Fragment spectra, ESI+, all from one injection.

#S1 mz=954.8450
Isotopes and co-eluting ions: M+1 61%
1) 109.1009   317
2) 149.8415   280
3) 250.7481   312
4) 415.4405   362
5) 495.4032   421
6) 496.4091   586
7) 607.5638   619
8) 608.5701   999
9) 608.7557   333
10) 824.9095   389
The ion is C61H112NO6+. This scan alone may not settle the call. It comes off at 12.7 min. CE 35.

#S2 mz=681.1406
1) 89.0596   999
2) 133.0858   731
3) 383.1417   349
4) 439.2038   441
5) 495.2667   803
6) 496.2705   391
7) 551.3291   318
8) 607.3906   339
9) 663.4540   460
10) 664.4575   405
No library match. Formula: undetermined. By mass alone: 89.0596 C4H9O2+. Possible markers: 89.0596 (polyethylene glycol unit). It comes off at 12.7 min. CE 35.

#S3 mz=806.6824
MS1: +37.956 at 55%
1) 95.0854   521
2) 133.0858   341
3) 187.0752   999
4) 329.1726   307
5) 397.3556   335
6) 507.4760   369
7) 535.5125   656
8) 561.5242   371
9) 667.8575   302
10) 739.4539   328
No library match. Formula: undetermined. By mass alone: 95.0854 C7H11+. It comes off at 12.7 min. CE 35.

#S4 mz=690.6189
1) 85.1011   160 = C6H13+
2) 87.0440   246 = C4H7O2+
3) 89.0596   896
4) 109.1013   114 = C8H13+
5) 117.0910   125 = C6H13O2+
6) 133.0858   679
7) 147.1167   145 = C11H15+
8) 161.1328   114 = C12H17+
9) 177.1122   195
10) 369.3523   999 = C27H45+
Ion C47H80NO2+, likely [M+NH4]+ of C47H76O2; structure open. Confidence 0.80. The spectrum may be mixed. It comes off at 12.7 min. CE 35.

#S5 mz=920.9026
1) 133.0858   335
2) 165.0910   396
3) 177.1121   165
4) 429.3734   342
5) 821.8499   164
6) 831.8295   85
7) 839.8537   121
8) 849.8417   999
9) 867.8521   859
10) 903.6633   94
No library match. Formula: undetermined. The spectrum may be mixed. It comes off at 12.7 min. CE 35.

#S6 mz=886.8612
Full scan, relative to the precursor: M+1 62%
1) 235.7708   117
2) 262.2529   631 = C18H32N+
3) 264.2687   999 = C18H34N+
4) 281.0137   122
5) 586.5909   162 = C40H76NO+
6) 589.5173   127 = C38H69O4+
7) 598.7792   125
8) 612.6072   289 = C42H78NO+
9) 655.6771   116 = C46H87O+
10) 868.8480   506 = C58H110NO3+ (loss of H2O)
Tentative composition C58H112NO4+. Confidence 0.75. It comes off at 12.8 min. CE 35.
Candidates for C58H111NO4 [M+H]+, with the chance of each: CCCCCCCCC=CCCCCCCCCCCCCCC(=O)NC(COC(=O)CCCCCCCCCCCCCCC)C(O)C=CCCCCCCCCCCCCC, p=0.48; not listed, p=0.52

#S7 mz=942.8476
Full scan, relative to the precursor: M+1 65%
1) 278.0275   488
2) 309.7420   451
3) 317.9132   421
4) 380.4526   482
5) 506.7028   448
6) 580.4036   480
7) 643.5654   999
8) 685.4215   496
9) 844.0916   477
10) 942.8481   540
Ion C60H112NO6+, likely [M+NH4]+ of C60H108O6; structure open. Much of the strong signal is not assigned to this ion. It comes off at 12.8 min. CE 35.

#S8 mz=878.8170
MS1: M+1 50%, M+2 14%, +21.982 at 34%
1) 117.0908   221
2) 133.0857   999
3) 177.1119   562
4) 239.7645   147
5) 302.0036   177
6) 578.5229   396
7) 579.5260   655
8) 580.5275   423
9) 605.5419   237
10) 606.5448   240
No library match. Formula: undetermined. By mass alone: 117.0908 C6H13O2+. It comes off at 12.8 min. CE 35.

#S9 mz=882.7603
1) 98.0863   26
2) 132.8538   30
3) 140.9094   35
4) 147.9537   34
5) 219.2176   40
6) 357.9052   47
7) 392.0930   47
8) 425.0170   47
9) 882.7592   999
Tentative composition C55H102NaO6+. The selected precursor is its M+1 isotope peak. It comes off at 12.8 min. CE 35.

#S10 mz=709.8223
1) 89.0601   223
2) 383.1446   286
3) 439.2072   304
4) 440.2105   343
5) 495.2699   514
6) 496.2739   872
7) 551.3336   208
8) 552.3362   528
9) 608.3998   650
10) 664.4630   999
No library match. Formula: undetermined. By mass alone: 89.0601 C4H9O2+. Possible markers: 89.0601 (polyethylene glycol unit). It comes off at 12.8 min. CE 35.

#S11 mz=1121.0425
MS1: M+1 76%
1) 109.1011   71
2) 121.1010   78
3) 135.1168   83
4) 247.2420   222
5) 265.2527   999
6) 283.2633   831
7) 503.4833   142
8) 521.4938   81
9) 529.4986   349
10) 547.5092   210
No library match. Formula: undetermined. By mass alone: 135.1168 C10H15+, 121.1010 C9H13+, 109.1011 C8H13+. It comes off at 12.9 min. CE 35.

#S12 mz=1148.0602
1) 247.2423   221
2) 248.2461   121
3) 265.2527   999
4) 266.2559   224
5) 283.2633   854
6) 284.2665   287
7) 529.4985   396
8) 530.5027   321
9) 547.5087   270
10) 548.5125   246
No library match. Formula: undetermined. It comes off at 12.9 min. CE 35.

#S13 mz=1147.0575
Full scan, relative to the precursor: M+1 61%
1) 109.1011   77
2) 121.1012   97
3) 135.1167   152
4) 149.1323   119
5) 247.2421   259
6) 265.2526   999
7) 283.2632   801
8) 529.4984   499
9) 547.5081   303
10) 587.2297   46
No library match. Formula: undetermined. By mass alone: 149.1323 C11H17+, 135.1167 C10H15+, 121.1012 C9H13+, 109.1011 C8H13+. It comes off at 12.9 min. CE 35.

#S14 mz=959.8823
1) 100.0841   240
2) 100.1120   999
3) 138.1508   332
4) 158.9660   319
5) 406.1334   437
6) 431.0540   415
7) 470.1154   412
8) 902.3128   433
Tentative composition C61H116NO6+. The selected precursor is its M+1 isotope peak. It comes off at 12.9 min. CE 35.

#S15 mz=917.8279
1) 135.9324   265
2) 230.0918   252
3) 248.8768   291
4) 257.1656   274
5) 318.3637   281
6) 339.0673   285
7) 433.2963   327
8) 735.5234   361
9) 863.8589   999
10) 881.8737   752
The ion is C57H109N2O6+. Another ion of the same compound would help confirm this. Much of the strong signal is not assigned to this ion. It comes off at 12.9 min. CE 35.

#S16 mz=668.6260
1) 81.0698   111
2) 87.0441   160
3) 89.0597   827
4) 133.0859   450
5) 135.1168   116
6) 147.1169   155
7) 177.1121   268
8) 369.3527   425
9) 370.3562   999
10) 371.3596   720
The ion is C45H80NO2+. The selected precursor is its M+2 isotope peak. The spectrum may be mixed. It comes off at 13.0 min. CE 35.

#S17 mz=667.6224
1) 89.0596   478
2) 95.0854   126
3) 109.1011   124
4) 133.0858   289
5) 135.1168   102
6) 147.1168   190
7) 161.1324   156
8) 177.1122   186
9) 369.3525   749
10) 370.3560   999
The ion is C45H80NO2+. The selected precursor is its M+1 isotope peak. Confidence 0.98. The spectrum may be mixed. It comes off at 13.0 min. CE 35.

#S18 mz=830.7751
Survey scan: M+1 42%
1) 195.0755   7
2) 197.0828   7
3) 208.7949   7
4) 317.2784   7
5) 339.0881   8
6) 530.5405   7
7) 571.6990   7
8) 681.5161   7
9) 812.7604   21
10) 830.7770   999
Tentative composition C52H105KNO3+. Another ion of the same compound would help confirm this. It comes off at 13.0 min. CE 35.

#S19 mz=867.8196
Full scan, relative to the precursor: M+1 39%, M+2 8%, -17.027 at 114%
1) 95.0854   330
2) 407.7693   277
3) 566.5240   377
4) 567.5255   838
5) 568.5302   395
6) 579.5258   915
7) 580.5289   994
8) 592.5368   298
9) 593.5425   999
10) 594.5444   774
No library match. Formula: undetermined. By mass alone: 95.0854 C7H11+. It comes off at 13.1 min. CE 35.

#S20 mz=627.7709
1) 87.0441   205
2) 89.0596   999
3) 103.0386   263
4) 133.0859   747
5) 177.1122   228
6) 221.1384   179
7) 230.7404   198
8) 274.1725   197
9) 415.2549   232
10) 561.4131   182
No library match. Formula: undetermined. By mass alone: 103.0386 C4H7O3+, 89.0596 C4H9O2+, 87.0441 C4H7O2+. Possible markers: 89.0596 (polyethylene glycol unit). The spectrum may be mixed. It comes off at 13.2 min. CE 35.

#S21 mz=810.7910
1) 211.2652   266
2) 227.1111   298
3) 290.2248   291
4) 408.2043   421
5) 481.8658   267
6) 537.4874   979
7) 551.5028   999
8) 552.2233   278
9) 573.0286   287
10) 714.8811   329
Tentative composition C51H104NO5+. Much of the strong signal is not assigned to this ion. The spectrum may be mixed. It comes off at 13.2 min. CE 35.

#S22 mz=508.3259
1) 73.0944   280
2) 76.9299   245
3) 85.1012   522 = C6H13+
4) 89.0595   999
5) 133.0858   780
6) 134.9489   271
7) 365.7056   255
8) 429.1035   288
9) 491.4350   381
Tentative composition C26H47NNaO7+. This scan alone may not settle the call. Confidence 0.78. It comes off at 13.2 min. CE 35.

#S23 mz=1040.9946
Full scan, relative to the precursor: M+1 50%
1) 217.1462   107 = C14H19NO+•
2) 264.2688   215 = C18H34N+
3) 280.2999   114 = C19H38N+
4) 292.2997   999 = C20H38N+
5) 432.3536   113
6) 768.2431   138
7) 811.1445   126
8) 930.8182   144
9) 1004.9730   206 = C68H126NO3+ (loss of 2 H2O)
10) 1022.9817   910 = C68H128NO4+ (loss of H2O)
Ion C68H130NO5+, likely [M+H]+ of C68H129NO5; structure open. Confidence 0.97. It comes off at 13.2 min. CE 35.
Candidates for C68H129NO5 [M+H]+, with the chance of each: CCCCCC=CCC=CCCCCCCCC(=O)OCCCCCCCCCCCCCCCCCCCCCCCCCCCCCC(=O)NC(CO)C(O)C=CCCCCCCCCCCCCCCC, p=0.16; N-(omega-linoleoyloxydotricontanoyl)sphingosine, CCCCCC=CCC=CCCCCCCCC(=O)OCCCCCCCCCCCCCCCCCCCCCCCCCCCCCCCC(=O)NC(CO)C(O)C=CCCCCCCCCCCCCC, p=0.04; CCCCCC=CCC=CCCCCCCCCCC(=O)OCCCCCCCCCCCCCCCCCCCCCCCCCCCC(=O)NC(CO)C(O)C=CCCCCCCCCCCCCCCC, p=0.04; CCCCCCCCC=CCCCCCCCCCCCC(=O)OCCCCCCCCCCCCCCC=CCCCCCCCCCC(=O)NC(CO)C(O)C=CCCCCCCCCCCCCCCC, p=0.04; not listed, p=0.72

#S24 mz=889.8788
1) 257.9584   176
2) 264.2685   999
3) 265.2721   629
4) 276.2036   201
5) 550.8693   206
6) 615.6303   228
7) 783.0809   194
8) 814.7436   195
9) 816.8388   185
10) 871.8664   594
Tentative composition C58H114NO4+. The selected precursor is its M+1 isotope peak. It comes off at 13.2 min. CE 35.

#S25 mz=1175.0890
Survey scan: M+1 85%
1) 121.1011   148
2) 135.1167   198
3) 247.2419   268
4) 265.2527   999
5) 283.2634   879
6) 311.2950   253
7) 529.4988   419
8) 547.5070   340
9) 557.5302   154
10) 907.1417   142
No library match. Formula: undetermined. By mass alone: 135.1167 C10H15+, 121.1011 C9H13+. It comes off at 13.3 min. CE 35.

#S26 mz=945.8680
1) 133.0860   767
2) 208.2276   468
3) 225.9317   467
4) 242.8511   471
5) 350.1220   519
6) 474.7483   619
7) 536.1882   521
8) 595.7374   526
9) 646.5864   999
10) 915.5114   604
Tentative composition C60H114NO6+. The selected precursor is its M+1 isotope peak. The spectrum may be mixed. It comes off at 13.3 min. CE 35.

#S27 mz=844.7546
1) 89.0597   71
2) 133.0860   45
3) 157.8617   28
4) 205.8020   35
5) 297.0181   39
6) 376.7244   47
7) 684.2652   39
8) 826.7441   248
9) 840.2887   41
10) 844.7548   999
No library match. Formula: undetermined. Neutral losses: H2O to 826.7441. By mass alone: 89.0597 C4H9O2+. Possible markers: 89.0597 (polyethylene glycol unit). The spectrum may be mixed. It comes off at 13.3 min. CE 35.

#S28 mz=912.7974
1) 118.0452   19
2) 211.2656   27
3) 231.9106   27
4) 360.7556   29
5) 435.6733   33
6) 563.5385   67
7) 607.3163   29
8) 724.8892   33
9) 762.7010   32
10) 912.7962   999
The ion is C56H107NNaO6+. Another ion of the same compound would help confirm this. It comes off at 13.4 min. CE 35.

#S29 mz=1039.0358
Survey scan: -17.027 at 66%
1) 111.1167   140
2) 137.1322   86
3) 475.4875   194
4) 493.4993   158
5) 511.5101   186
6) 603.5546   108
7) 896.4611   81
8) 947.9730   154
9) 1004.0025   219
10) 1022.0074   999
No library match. Formula: undetermined. Neutral losses: NH3 to 1022.0074, C3H9NO2 to 947.9730. By mass alone: 137.1322 C10H17+, 111.1167 C8H15+. It comes off at 13.4 min. CE 35.

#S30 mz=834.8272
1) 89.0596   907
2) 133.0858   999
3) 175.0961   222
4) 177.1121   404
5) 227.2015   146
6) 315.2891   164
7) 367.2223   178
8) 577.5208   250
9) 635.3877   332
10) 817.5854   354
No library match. Formula: undetermined. By mass alone: 89.0596 C4H9O2+. Possible markers: 89.0596 (polyethylene glycol unit). The spectrum may be mixed. It comes off at 13.4 min. CE 35.

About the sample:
Source: Homo sapiens
MS platform: Obitrap ID-X Tribrid
Time: 834 days post-mortem
Material: tibial bone
Method: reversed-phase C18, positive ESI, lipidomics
Decomposition stage: Skeletonised
Clinical group: deceased body donor
Dataset: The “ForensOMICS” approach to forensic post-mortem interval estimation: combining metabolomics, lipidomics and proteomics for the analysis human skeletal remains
